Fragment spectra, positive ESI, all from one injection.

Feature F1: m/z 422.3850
peak 253.126 / 75
peak 195.123 / 262 C8H19O5+
peak 163.096 / 93 C7H15O4+
peak 151.096 / 70 C6H15O4+
peak 133.085 / 352
peak 103.038 / 64 C4H7O3+
peak 89.059 / 1000
peak 87.044 / 281 C4H7O2+
peak 83.085 / 69 C6H11+
peak 76.008 / 54
peak 71.086 / 79 C5H11+
peak 68.911 / 55
ID: Likely formula C23H48O5 ([M+NH4]+, ion C23H52NO5+). Likely class: Organooxygen compounds. Estimated probability 0.76. Elutes at 15.8 min.
Chance of each structure for C23H48O5 [M+NH4]+: 2-[2-[2-(2-pentadecoxyethoxy)ethoxy]ethoxy]ethanol, CCCCCCCCCCCCCCCOCCOCCOCCOCCO: 0.43; other: 0.57

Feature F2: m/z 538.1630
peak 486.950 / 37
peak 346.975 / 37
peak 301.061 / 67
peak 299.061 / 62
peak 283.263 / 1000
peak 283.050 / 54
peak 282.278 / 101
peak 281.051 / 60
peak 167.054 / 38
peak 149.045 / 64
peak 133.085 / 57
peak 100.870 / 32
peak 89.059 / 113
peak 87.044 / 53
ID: No confident match or formula. Elutes at 15.7 min.

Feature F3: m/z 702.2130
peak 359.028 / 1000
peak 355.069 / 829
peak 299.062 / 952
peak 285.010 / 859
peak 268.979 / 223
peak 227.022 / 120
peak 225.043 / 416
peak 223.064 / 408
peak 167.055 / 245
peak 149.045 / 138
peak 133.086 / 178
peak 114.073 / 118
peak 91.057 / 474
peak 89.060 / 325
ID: Likely siloxane background ion. Estimated probability 0.95. Elutes at 16.0 min.

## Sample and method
Method: Orbitrap ID-X, LC-MS/MS
Run type: blank
Data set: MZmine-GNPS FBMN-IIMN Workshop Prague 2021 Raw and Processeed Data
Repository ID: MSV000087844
